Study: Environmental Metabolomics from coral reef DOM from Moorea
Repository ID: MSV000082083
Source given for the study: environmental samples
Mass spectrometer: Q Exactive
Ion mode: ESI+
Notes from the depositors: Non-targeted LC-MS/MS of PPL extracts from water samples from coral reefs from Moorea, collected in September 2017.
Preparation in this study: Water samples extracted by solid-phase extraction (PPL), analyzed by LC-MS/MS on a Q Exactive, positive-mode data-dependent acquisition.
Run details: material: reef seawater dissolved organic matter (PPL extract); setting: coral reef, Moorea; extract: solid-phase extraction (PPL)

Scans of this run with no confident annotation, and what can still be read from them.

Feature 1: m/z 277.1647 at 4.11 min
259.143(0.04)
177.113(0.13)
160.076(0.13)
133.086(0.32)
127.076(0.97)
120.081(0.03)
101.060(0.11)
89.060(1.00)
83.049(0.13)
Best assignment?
Ion C13H25O6+, likely [M+H]+ of C13H24O6; structure open.
Assigned peaks: 177.113 C8H17O4+; 133.086 C6H13O3+; 127.076 C7H11O2+; 101.060 C5H9O2+; 89.060 C4H9O2+; 83.049 C5H7O+

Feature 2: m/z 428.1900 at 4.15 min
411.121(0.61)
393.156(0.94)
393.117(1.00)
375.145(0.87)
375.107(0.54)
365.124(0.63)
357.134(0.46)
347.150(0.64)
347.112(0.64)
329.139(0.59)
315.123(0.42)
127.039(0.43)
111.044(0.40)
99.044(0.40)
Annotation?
Ion C20H30NO9+, likely [M+NH4]+ of C20H26O9; structure open.
Assigned peaks: 393.156 C20H25O8+ loss of H2O + NH3; 375.145 C20H23O7+ loss of 2 H2O + NH3; 365.124 C18H21O8+ loss of C2H9NO; 357.134 C20H21O6+ loss of H9NO3; 347.150 C19H23O6+ loss of CH7NO3; 347.112 C18H19O7+ loss of C2H11NO2; 329.139 C19H21O5+ loss of CH9NO4; 315.123 C18H19O5+; 127.039 C6H7O3+; 111.044 C6H7O2+; 99.044 C5H7O2+

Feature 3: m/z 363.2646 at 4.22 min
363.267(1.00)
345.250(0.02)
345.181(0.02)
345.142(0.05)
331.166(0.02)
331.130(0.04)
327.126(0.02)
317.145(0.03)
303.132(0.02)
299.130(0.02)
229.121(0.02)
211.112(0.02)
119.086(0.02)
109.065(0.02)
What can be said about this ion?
Best ion formula, uncertain: C21H35N2O3+.

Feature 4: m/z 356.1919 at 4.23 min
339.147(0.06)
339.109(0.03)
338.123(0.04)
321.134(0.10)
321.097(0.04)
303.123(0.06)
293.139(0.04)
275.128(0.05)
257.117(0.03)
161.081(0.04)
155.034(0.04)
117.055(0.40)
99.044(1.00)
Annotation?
Best ion formula, uncertain: C14H30NO9+.
Assigned peaks: 155.034 C7H7O4+; 117.055 C5H9O3+; 99.044 C5H7O2+

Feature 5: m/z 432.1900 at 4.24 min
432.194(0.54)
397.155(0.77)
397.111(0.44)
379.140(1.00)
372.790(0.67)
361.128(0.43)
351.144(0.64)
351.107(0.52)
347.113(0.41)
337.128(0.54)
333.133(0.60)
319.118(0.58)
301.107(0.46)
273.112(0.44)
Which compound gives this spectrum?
Reads as metal adduct ion.

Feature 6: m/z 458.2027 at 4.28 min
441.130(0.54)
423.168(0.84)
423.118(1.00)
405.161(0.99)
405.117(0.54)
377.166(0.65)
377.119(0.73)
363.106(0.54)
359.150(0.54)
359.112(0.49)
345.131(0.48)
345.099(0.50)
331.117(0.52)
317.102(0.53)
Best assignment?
Composition C21H32NO10+; not identified further. Another ion of the same compound would help confirm this.

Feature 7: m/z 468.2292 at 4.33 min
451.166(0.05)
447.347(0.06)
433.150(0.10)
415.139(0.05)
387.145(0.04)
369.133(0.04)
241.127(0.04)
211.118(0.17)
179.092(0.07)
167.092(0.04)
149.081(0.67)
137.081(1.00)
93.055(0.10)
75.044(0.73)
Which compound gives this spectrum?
Fragments with one fitting formula: 149.081 C6H13O4+, 137.081 C5H13O4+, 93.055 C3H9O3+, 75.044 C3H7O2+. Formula candidates: C20H40NO7P2+, score 0.12. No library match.

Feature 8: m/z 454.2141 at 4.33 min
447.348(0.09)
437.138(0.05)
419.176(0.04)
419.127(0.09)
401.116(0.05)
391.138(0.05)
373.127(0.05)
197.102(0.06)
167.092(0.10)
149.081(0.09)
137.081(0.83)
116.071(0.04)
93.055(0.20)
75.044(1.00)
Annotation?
Best ion formula, uncertain: C15H36NO14+.
Assigned peaks: 197.102 C7H17O6+; 167.092 C6H15O5+; 149.081 C6H13O4+; 137.081 C5H13O4+; 93.055 C3H9O3+; 75.044 C3H7O2+
